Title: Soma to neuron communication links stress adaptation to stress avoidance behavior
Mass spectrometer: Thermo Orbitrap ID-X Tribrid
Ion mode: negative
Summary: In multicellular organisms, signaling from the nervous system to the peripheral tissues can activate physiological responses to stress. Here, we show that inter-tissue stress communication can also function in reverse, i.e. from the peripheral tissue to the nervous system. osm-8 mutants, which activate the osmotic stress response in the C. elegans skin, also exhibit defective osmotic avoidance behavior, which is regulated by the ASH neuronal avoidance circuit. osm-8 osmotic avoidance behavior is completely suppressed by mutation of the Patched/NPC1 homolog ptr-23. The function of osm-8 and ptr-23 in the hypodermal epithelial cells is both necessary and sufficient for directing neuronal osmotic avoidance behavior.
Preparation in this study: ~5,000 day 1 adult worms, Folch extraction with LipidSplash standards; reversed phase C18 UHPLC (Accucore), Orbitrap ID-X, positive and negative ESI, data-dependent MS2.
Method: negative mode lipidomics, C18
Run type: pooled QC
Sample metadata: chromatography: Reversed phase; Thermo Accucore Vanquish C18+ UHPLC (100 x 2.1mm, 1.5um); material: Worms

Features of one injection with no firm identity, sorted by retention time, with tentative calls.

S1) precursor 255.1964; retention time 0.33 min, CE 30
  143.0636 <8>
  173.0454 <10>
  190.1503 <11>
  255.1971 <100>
Ion formula C15H27O3-; adduct and structure open. A better scan would help confirm this. The spectrum may be mixed.

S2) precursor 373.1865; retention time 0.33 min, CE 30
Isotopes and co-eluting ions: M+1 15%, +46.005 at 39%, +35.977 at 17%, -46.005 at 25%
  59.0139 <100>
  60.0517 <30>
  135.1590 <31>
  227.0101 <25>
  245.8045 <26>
Best ion formula, uncertain: C18H29O8-. Much of the strong signal is not assigned to this ion.

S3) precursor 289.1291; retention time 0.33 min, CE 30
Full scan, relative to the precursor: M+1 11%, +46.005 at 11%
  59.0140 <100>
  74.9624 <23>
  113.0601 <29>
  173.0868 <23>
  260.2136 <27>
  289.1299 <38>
Best ion formula, uncertain: C13H21O7-. Confidence 0.85.
Assigned peaks: 59.0140 C2H3O2-; 113.0601 C6H9O2- (C7H12O5 lost); 289.1299 C13H21O7- precursor

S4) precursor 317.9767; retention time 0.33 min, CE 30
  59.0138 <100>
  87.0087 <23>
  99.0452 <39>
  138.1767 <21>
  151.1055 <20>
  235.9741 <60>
Reads as salt cluster ion (C6H11NO8PNaK-). A better scan would help confirm this. Confidence 0.81. The spectrum may be mixed.

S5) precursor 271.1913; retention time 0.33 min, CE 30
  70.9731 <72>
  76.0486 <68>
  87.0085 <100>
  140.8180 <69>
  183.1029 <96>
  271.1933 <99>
Best ion formula, uncertain: C15H27O4-. The spectrum may be mixed.

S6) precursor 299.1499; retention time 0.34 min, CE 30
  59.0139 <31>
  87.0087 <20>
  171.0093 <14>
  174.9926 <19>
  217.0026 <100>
Best ion formula, uncertain: C15H23O6-. Another ion of the same compound would help confirm this. Much of the strong signal is not assigned to this ion. The spectrum may be mixed.

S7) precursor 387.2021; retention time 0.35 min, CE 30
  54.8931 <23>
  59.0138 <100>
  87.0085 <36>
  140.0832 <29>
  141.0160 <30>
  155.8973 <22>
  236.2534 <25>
Ion formula C19H31O8-; adduct and structure open. A better scan would help confirm this. Confidence 0.91. The spectrum may be mixed.
Assigned peaks: 59.0138 C2H3O2-; 87.0085 C3H3O3-

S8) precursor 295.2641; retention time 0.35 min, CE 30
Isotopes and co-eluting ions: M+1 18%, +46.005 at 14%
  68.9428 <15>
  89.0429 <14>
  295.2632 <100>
Best ion formula, uncertain: C19H35O2-. A better scan would help confirm this.

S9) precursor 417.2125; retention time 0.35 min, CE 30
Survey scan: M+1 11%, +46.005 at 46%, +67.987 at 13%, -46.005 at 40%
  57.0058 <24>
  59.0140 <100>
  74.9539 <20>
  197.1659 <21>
Ion formula C20H33O9-; adduct and structure open. A better scan would help confirm this. Confidence 0.95.
Assigned peaks: 59.0140 C2H3O2-

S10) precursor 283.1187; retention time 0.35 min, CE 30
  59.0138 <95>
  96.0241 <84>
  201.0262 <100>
Ion formula C14H19O6-; adduct and structure open. A better scan would help confirm this. The spectrum may be mixed.

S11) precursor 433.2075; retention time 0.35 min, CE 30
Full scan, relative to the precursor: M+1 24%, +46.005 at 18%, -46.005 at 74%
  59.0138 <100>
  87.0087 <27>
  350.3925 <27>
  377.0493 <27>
Best ion formula, uncertain: C20H33O10-. Confidence 0.72.
Assigned peaks: 59.0138 C2H3O2-; 87.0087 C3H3O3-

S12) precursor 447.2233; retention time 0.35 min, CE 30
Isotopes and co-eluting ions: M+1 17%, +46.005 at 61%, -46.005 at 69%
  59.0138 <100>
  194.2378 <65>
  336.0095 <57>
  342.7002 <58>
Ion formula C21H35O10-; adduct and structure open. A better scan would help confirm this. Much of the strong signal is not assigned to this ion.

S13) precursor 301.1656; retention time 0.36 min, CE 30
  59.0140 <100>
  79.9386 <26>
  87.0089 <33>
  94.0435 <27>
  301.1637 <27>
Best ion formula, uncertain: C15H25O6-. Confidence 0.57. The spectrum may be mixed.
Assigned peaks: 59.0140 C2H3O2-; 87.0089 C3H3O3-; 301.1637 C15H25O6- precursor

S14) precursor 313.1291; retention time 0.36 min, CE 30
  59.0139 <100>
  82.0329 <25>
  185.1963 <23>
Best ion formula, uncertain: C15H21O7-. Confidence 0.64. The spectrum may be mixed.
Assigned peaks: 59.0139 C2H3O2-

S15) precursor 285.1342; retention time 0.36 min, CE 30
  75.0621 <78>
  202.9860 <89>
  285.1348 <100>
Best ion formula, uncertain: C14H21O6-. A better scan would help confirm this. The spectrum may be mixed.

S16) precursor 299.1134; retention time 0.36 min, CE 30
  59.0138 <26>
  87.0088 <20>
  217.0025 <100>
Best ion formula, uncertain: C14H19O7-. Another ion of the same compound would help confirm this. The spectrum may be mixed.

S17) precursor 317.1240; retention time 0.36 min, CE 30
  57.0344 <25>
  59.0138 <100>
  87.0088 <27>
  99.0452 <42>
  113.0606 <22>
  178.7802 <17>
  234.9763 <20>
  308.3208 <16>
Best ion formula, uncertain: C14H21O8-. A better scan would help confirm this. Confidence 0.82. The spectrum may be mixed.
Assigned peaks: 57.0344 C3H5O-; 59.0138 C2H3O2-; 87.0088 C3H3O3-; 99.0452 C5H7O2-; 113.0606 C6H9O2-

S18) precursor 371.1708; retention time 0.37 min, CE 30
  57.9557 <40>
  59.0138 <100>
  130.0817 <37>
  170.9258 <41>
Ion formula C18H27O8-; adduct and structure open. A better scan would help confirm this. Much of the strong signal is not assigned to this ion. The spectrum may be mixed.

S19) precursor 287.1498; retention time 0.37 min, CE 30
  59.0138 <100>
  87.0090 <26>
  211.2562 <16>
Likely formula C14H24O6 ([M-H]-, ion C14H23O6-). Confidence 0.73. The spectrum may be mixed.
Assigned peaks: 59.0138 C2H3O2-; 87.0090 C3H3O3-

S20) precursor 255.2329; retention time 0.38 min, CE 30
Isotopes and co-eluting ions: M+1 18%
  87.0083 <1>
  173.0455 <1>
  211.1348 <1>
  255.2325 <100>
Best ion formula, uncertain: C16H31O2-. A better scan would help confirm this.

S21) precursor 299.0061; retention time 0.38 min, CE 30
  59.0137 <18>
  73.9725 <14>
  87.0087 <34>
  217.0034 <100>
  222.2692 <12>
Unassigned. The spectrum may be mixed.

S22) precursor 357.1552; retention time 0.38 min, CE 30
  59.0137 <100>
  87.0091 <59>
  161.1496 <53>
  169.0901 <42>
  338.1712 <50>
Best ion formula, uncertain: C17H25O8-. Confidence 0.61. The spectrum may be mixed.
Assigned peaks: 59.0137 C2H3O2-; 87.0091 C3H3O3-

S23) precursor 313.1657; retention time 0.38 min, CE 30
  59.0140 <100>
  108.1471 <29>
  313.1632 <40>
Best ion formula, uncertain: C16H25O6-. A better scan would help confirm this. Confidence 0.88. The spectrum may be mixed.
Assigned peaks: 59.0140 C2H3O2-; 313.1632 C16H25O6- precursor

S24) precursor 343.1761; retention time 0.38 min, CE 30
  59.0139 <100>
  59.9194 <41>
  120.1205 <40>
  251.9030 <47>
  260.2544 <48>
Ion formula C17H27O7-; adduct and structure open. A better scan would help confirm this. Much of the strong signal is not assigned to this ion. The spectrum may be mixed.

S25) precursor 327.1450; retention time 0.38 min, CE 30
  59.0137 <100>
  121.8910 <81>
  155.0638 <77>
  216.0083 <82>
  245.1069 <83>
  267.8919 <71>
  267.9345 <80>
Best ion formula, uncertain: C16H23O7-. A better scan would help confirm this. Much of the strong signal is not assigned to this ion. The spectrum may be mixed.

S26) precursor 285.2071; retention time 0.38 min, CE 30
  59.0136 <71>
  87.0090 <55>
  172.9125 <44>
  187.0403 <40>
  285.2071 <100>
Best ion formula, uncertain: C16H29O4-. Confidence 0.64. The spectrum may be mixed.
Assigned peaks: 59.0136 C2H3O2-; 87.0090 C3H3O3- (C13H26O lost); 285.2071 C16H29O4- precursor

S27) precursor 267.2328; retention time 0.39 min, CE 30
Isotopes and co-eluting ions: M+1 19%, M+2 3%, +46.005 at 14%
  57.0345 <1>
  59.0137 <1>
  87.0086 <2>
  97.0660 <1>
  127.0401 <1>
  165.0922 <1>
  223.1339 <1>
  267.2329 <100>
Likely formula C17H32O2 ([M-H]-, ion C17H31O2-).

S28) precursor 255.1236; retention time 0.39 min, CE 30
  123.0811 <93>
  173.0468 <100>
Ion formula C13H19O5-; adduct and structure open. A better scan would help confirm this. The spectrum may be mixed.

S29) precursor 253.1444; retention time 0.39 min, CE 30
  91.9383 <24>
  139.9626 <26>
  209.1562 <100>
Ion formula C14H21O4-; adduct and structure open. A better scan would help confirm this. The spectrum may be mixed.

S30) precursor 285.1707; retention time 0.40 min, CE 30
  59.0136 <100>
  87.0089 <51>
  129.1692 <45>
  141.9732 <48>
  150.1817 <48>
Ion formula C15H25O5-; adduct and structure open. A better scan would help confirm this. Confidence 0.97. The spectrum may be mixed.
Assigned peaks: 59.0136 C2H3O2-; 87.0089 C3H3O3- (C12H22O2 lost)
